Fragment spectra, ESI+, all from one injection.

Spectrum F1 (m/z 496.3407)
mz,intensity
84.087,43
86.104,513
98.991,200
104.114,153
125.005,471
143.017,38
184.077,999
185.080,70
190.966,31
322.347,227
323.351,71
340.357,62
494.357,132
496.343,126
Ion formula C24H51NO7P+; adduct and structure open. Much of the strong signal is not assigned to this ion. It comes off at 3.7 min.

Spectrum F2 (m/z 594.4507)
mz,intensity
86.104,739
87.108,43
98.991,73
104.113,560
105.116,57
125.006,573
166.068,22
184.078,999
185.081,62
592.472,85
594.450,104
Ion formula probably C31H65NO7P+. This scan alone may not settle the call. Much of the strong signal is not assigned to this ion. It comes off at 4.2 min.

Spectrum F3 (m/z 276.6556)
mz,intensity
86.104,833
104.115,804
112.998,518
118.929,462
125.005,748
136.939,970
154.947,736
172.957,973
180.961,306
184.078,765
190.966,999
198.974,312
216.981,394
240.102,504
Reads as inorganic or metal-containing ion. This scan alone may not settle the call. Confidence 0.78. It comes off at 3.0 min.

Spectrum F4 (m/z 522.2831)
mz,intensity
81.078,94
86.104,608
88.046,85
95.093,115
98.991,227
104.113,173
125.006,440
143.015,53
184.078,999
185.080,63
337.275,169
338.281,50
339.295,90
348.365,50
A weak lead: LPS 18:2, C24H44NO9P, [M+H]+. Much of the strong signal is not assigned to this ion. It comes off at 3.7 min.

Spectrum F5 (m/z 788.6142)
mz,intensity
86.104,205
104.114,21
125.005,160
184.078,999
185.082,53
Likely formula C44H86NO8P ([M+H]+, ion C44H87NO8P+). Class: Glycerophospholipids. This scan alone may not settle the call. Confidence 0.91. It comes off at 3.6 min.
Assigned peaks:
- 184.078: C12H10NO+

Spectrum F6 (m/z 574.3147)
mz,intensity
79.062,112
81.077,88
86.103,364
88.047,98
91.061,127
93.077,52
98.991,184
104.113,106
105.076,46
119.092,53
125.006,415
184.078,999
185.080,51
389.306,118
Ion formula probably C28H49NO9P+. This scan alone may not settle the call. It comes off at 3.4 min.

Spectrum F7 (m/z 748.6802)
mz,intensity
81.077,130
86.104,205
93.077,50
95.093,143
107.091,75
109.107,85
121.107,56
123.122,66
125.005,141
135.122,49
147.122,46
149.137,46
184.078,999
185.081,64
Ion formula probably C47H90NO5+. Confidence 0.56. It comes off at 4.1 min.
Assigned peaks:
- 184.078: C12H10NO+

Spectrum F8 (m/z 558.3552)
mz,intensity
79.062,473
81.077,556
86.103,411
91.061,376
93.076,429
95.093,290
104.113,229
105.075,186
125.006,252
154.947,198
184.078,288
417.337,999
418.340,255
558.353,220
Ion formula C29H53NO7P+; adduct and structure open. This scan alone may not settle the call. It comes off at 3.3 min.

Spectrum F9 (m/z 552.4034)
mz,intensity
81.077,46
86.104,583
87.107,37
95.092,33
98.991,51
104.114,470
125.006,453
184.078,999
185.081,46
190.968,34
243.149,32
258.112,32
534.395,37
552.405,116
Likely formula C28H58NO7P ([M+H]+, ion C28H59NO7P+). Much of the strong signal is not assigned to this ion. It comes off at 3.6 min.

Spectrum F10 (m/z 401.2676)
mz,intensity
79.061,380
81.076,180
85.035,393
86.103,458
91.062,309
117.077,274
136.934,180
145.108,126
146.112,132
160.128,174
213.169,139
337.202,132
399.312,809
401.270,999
No confident match or formula. It comes off at 3.5 min.

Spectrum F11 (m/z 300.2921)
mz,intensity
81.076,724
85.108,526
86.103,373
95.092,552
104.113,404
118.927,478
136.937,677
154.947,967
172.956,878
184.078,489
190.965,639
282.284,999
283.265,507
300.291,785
Mass differences fit H2O to 282.284. It comes off at 3.5 min.

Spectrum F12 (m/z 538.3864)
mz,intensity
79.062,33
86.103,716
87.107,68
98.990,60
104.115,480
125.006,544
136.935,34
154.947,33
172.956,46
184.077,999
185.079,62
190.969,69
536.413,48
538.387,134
A weak lead: LPC 19:0, C27H56NO7P, [M+H]+. Much of the strong signal is not assigned to this ion. It comes off at 3.4 min.

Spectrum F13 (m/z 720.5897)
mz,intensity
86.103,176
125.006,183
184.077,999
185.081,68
Likely the lipid PC O-32:0 (C40H82NO7P, [M+H]+). This scan alone may not settle the call. Confidence 0.78. It comes off at 4.3 min.
Assigned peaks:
- 184.077: C12H10NO+

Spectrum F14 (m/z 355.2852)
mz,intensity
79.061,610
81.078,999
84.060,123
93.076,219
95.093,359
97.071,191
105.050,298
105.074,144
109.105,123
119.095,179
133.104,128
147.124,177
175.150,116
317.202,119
Ion formula probably C21H39O4+. This scan alone may not settle the call. Much of the strong signal is not assigned to this ion. It comes off at 3.5 min.

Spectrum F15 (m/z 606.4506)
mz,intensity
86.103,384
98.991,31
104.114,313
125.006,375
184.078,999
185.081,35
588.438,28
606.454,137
Ion formula C32H65NO7P+; adduct and structure open. This scan alone may not settle the call. It comes off at 4.0 min.

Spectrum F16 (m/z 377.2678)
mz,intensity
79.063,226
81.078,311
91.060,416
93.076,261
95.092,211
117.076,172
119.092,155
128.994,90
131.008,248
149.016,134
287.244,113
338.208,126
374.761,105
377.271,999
Ion formula probably C21H38NaO4+. This ion alone may not settle the call. Much of the strong signal is not assigned to this ion. It comes off at 3.5 min.

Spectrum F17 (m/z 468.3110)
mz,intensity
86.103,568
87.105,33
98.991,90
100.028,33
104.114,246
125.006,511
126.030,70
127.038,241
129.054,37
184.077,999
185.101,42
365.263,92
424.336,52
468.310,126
Ion formula C22H47NO7P+; adduct and structure open. This scan alone may not settle the call. It comes off at 2.8 min.

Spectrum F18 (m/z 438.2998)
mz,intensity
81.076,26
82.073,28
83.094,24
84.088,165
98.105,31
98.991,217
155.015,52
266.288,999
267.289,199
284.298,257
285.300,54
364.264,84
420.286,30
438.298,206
A weak lead: LPE O-16:1, C21H44NO6P, [M+H]+. This scan alone may not settle the call. Confidence 0.54. It comes off at 3.1 min.
Assigned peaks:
- 266.288: C18H36N+
- 284.298: C18H38NO+
- 364.264: C18H39NO4P+ (loss of C3H6O2)
- 438.298: C21H45NO6P+ precursor

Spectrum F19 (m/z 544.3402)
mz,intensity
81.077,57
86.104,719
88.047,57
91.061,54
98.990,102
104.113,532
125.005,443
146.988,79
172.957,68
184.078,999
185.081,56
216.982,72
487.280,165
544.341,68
A weak lead: LPC 20:4, C28H50NO7P, [M+H]+. Much of the strong signal is not assigned to this ion. It comes off at 3.2 min.

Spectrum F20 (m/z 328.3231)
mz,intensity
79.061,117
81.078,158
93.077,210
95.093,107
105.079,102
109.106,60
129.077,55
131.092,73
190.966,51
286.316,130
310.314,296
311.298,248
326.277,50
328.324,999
Ion formula probably C20H42NO2+. It comes off at 3.8 min.

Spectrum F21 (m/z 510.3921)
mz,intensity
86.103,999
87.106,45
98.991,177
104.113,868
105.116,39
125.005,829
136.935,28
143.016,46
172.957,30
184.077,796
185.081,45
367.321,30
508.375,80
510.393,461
Ion formula C26H57NO6P+; adduct and structure open. Much of the strong signal is not assigned to this ion. It comes off at 3.3 min.

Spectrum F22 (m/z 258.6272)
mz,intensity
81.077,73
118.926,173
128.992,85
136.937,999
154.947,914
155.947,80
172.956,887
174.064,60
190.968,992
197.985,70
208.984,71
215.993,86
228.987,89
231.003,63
Reads as inorganic or metal-containing ion. Confidence 0.80. It comes off at 2.9 min.

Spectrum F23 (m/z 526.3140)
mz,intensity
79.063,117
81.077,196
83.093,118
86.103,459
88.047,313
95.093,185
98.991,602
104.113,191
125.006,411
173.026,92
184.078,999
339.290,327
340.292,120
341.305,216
Likely formula C24H48NO9P ([M+H]+, ion C24H49NO9P+). It comes off at 3.7 min.

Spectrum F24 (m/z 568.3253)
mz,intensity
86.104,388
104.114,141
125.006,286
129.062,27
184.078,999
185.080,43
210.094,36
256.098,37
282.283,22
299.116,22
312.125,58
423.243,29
A weak lead: PC 18:1;O2, C26H50NO10P, [M+H]+. Confidence 0.79. It comes off at 2.8 min.
Assigned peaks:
- 184.078: C12H10NO+
- 312.125: C18H18NO4+

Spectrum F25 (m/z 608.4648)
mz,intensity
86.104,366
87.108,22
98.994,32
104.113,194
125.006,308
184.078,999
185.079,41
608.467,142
Likely formula C32H66NO7P ([M+H]+, ion C32H67NO7P+). Class: Glycerophospholipids. Confidence 0.96. It comes off at 4.3 min.
Assigned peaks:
- 184.078: C12H10NO+
- 608.467: C32H67NO7P+ precursor

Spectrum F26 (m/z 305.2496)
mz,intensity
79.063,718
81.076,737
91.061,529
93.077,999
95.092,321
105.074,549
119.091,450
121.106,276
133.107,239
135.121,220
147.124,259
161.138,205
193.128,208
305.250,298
Unknown. It comes off at 3.9 min.

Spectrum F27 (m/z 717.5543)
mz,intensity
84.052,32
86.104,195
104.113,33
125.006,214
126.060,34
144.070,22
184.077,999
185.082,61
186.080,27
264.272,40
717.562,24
Ion formula probably C39H78N2O7P+. It comes off at 4.5 min.
Assigned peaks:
- 184.077: C12H10NO+
- 264.272: C18H34N+
- 717.562: C39H78N2O7P+ precursor

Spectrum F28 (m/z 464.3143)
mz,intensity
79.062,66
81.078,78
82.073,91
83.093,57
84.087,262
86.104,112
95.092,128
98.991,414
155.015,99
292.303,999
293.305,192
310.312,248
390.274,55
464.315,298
Likely the lipid LPE O-18:2 (C23H46NO6P, [M+H]+). Confidence 0.79. It comes off at 3.1 min.
Assigned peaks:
- 292.303: C20H38N+
- 310.312: C20H40NO+
- 464.315: C23H47NO6P+ precursor

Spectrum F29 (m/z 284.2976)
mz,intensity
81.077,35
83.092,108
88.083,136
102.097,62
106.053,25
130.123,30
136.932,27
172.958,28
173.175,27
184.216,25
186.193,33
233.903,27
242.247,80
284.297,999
Unassigned. It comes off at 4.1 min.

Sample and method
Sample origin: Mus musculus
Instrument: impact
Run details: treatment: Leishmania major infection; extract: organic (dichloromethane:methanol 3:1); time: 8 weeks post-infection; material: ear tissue, lesion site or matched center
Data set: Leishmania major ear infection Apr 2017
